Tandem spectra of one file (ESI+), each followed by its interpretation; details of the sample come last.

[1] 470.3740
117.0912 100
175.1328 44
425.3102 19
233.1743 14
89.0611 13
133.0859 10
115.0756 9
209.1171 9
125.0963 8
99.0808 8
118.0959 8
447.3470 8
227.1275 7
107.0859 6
By mass alone: 133.0859 C6H13O3+, 125.0963 C8H13O+, 117.0912 C6H13O2+, 115.0756 C6H11O2+, 107.0859 C8H11+, 99.0808 C6H11O+. No confident formula. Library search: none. Retention time: 214 s.

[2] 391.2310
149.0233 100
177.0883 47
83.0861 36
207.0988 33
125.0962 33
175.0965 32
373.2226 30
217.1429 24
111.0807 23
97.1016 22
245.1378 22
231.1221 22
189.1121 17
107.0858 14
[M+H]+ of C15H30N6O6, probably Hexa(methoxymethyl)melamine, COCN(COC)c1nc(N(COC)COC)nc(N(COC)COC)n1. A better scan would help confirm this. Retention time: 215 s.
Ranked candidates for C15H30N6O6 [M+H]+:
Hexa(methoxymethyl)melamine, COCN(COC)c1nc(N(COC)COC)nc(N(COC)COC)n1 (0.72)
other (0.28)
Peaks:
83.0861 C6H11+
97.1016 C7H13+
107.0858 C8H11+
111.0807 C7H11O+
125.0962 C8H13O+
149.0233 C8H5O3+
175.0965 C8H15O4+
177.0883 C7H9N6+
189.1121 C9H17O4+
207.0988 C8H11N6O+
217.1429 C11H21O4+
231.1221 C11H19O5+

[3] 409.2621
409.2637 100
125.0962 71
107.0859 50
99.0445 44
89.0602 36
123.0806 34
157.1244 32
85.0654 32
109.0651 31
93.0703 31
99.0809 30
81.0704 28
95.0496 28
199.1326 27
Tentative formulas, best first: C20H41O6S+ (score 0.62, explains 86%). The first would be C20H40O6S as [M+H]+. Assuming C20H41O6S+: assigned ions: 199.1326 C11H19O3+, 125.0962 C8H13O+, 123.0806 C8H11O+, 109.0651 C7H9O+, 107.0859 C8H11+, 99.0809 C6H11O+, 99.0445 C5H7O2+, 95.0496 C6H7O+, 93.0703 C7H9+, 89.0602 C4H9O2+, 85.0654 C5H9O+, 81.0704 C6H9+. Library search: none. Retention time: 215 s.

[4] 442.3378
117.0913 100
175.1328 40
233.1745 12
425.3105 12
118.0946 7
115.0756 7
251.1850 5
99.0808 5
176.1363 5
[M+NH4]+ of C21H44O8, probably PPG (7), CC(O)COC(C)COC(C)COC(C)COC(C)COC(C)COC(C)CO. Likely class: Organooxygen compounds. Retention time: 216 s.
Ranked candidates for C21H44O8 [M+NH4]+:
PPG (7), CC(O)COC(C)COC(C)COC(C)COC(C)COC(C)COC(C)CO (0.76)
CC(O)COCC(C)OCC(C)OCC(C)OCC(C)OCC(C)OCC(C)O (0.04)
other (0.20)
Peaks:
99.0808 C6H11O+
115.0756 C6H11O2+
117.0913 C6H13O2+
175.1328 C9H19O3+
233.1745 C12H25O4+
251.1850 C12H27O5+
425.3105 C21H45O8+ (NH3 lost)

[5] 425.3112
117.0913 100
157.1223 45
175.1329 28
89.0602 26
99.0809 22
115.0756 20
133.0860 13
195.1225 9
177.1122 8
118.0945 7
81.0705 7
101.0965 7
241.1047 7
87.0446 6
[M+H]+ of C21H44O8; probably PPG (7), CC(O)COC(C)COC(C)COC(C)COC(C)COC(C)COC(C)CO or a near isomer. Likely class: Organooxygen compounds. Retention time: 216 s.
Ranked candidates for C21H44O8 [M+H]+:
PPG (7), CC(O)COC(C)COC(C)COC(C)COC(C)COC(C)COC(C)CO (0.32)
OCCCOCCCOCCCOCCCOCCCOCCCOCCCO (0.05)
CC(O)COCC(C)OCC(C)OCC(C)OCC(C)OCC(C)OCC(C)O (0.04)
other (0.59)
Peaks:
81.0705 C6H9+
87.0446 C4H7O2+
89.0602 C4H9O2+
99.0809 C6H11O+
101.0965 C6H13O+
115.0756 C6H11O2+
117.0913 C6H13O2+
133.0860 C6H13O3+
157.1223 C9H17O2+
175.1329 C9H19O3+
177.1122 C8H17O4+
195.1225 C8H19O5+

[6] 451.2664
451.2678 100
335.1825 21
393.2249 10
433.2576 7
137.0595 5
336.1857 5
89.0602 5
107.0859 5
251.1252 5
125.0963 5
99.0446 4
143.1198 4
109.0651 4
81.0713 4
Precursor loses H2O to 433.2576. By mass alone: 125.0963 C8H13O+, 109.0651 C7H9O+, 107.0859 C8H11+, 99.0446 C5H7O2+, 89.0602 C4H9O2+. Tentative formulas, best first: C23H40NaO7+ (score 0.43, explains 82%). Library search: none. Retention time: 216 s.

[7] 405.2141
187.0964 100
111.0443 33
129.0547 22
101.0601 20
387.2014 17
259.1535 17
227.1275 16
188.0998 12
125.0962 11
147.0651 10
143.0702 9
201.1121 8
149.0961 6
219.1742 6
By mass alone: 149.0961 C10H13O+, 143.0702 C7H11O3+, 129.0547 C6H9O3+, 125.0962 C8H13O+, 111.0443 C6H7O2+, 101.0601 C5H9O2+. Tentative formulas, best first: C18H34N2O6P+ (score 0.16, explains 86%). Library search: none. Retention time: 217 s.

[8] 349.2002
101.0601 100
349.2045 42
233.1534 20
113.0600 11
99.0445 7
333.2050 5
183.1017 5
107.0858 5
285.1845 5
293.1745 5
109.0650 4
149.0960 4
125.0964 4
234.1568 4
Tentative composition C20H29O5+. A better scan would help confirm this. Retention time: 217 s.
Peaks:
99.0445 C5H7O2+
101.0601 C5H9O2+
107.0858 C8H11+
109.0650 C7H9O+
113.0600 C6H9O2+
125.0964 C8H13O+
149.0960 C10H13O+
183.1017 C10H15O3+
233.1534 C15H21O2+
285.1845 C19H25O2+ (CH2O2 + H2O lost)
293.1745 C17H25O4+ (C3H4O lost)
349.2045 C20H29O5+ (precursor)

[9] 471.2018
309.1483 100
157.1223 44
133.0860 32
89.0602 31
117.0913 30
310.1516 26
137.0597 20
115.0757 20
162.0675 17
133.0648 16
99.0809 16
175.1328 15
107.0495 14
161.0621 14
Tentative composition C26H31O8+. A better scan would help confirm this. Retention time: 218 s.
Peaks:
89.0602 C4H9O2+
99.0809 C6H11O+
107.0495 C7H7O+
115.0757 C6H11O2+
117.0913 C6H13O2+
133.0648 C9H9O+
133.0860 C6H13O3+
137.0597 C8H9O2+
157.1223 C9H17O2+
162.0675 C10H10O2+•
175.1328 C9H19O3+
309.1483 C20H21O3+

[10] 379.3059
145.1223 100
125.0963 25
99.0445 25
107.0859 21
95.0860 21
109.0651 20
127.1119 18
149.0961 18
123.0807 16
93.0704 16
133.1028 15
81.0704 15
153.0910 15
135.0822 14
By mass alone: 149.0961 C10H13O+, 145.1223 C8H17O2+, 127.1119 C8H15O+, 125.0963 C8H13O+, 123.0807 C8H11O+, 109.0651 C7H9O+, 107.0859 C8H11+, 99.0445 C5H7O2+, 95.0860 C7H11+, 93.0704 C7H9+, 81.0704 C6H9+. Tentative formulas, best first: C20H43O6+ (score 0.38, explains 79%). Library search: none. Retention time: 219 s.

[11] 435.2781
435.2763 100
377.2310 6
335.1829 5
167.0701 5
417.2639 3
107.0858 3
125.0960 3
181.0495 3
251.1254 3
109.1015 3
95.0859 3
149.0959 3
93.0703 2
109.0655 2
By mass alone: 149.0959 C10H13O+, 125.0960 C8H13O+, 109.1015 C8H13+, 107.0858 C8H11+, 95.0859 C7H11+, 93.0703 C7H9+. No confident formula. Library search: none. Retention time: 219 s.

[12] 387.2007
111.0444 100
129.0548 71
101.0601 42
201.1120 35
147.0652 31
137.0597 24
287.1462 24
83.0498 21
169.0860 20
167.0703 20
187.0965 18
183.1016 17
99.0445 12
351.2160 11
Likely formula C19H30O8 ([M+H]+, ion C19H31O8+). Retention time: 220 s.
Peaks:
83.0498 C5H7O+
99.0445 C5H7O2+
101.0601 C5H9O2+
111.0444 C6H7O2+
129.0548 C6H9O3+
137.0597 C8H9O2+
147.0652 C6H11O4+
167.0703 C9H11O3+
169.0860 C9H13O3+
183.1016 C10H15O3+
187.0965 C9H15O4+
201.1120 C10H17O4+

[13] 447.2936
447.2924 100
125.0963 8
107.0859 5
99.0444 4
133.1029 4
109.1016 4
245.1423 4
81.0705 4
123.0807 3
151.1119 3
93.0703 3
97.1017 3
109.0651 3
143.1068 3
[M+Na]+ of C21H44O8; probably PPG (7), CC(O)COC(C)COC(C)COC(C)COC(C)COC(C)COC(C)CO or a near isomer. Likely class: Organooxygen compounds. This ion alone may not settle the call. Retention time: 221 s.
Peaks:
81.0705 C6H9+
93.0703 C7H9+
97.1017 C7H13+
99.0444 C5H7O2+
107.0859 C8H11+
109.0651 C7H9O+
109.1016 C8H13+
123.0807 C8H11O+
125.0963 C8H13O+
143.1068 C8H15O2+
151.1119 C10H15O+
447.2924 C21H44NaO8+ (precursor)

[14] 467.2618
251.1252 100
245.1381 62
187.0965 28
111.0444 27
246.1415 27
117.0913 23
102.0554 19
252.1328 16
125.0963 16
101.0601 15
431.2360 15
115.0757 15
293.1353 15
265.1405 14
By mass alone: 125.0963 C8H13O+, 117.0913 C6H13O2+, 115.0757 C6H11O2+, 111.0444 C6H7O2+, 102.0554 C4H8NO2+, 101.0601 C5H9O2+. No confident formula. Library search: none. Retention time: 222 s.

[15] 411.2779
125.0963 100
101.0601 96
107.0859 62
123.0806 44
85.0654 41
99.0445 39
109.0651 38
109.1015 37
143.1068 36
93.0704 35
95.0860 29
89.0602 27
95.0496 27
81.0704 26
By mass alone: 143.1068 C8H15O2+, 125.0963 C8H13O+, 123.0806 C8H11O+, 109.1015 C8H13+, 109.0651 C7H9O+, 107.0859 C8H11+, 101.0601 C5H9O2+, 99.0445 C5H7O2+, 95.0860 C7H11+, 95.0496 C6H7O+, 93.0704 C7H9+, 89.0602 C4H9O2+, 85.0654 C5H9O+, 81.0704 C6H9+. No confident formula. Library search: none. Retention time: 222 s.

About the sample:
Study organism: Bike
Instrument: Q Exactive
Study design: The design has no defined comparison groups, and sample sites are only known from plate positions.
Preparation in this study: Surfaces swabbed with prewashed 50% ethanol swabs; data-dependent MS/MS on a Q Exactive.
Material: swab of bike, helmet or lock surface
Setting: bike and helmet surfaces
Extract: 50% ethanol swab
Dataset: Wide MS Course Human Habitat Group 1
Accession: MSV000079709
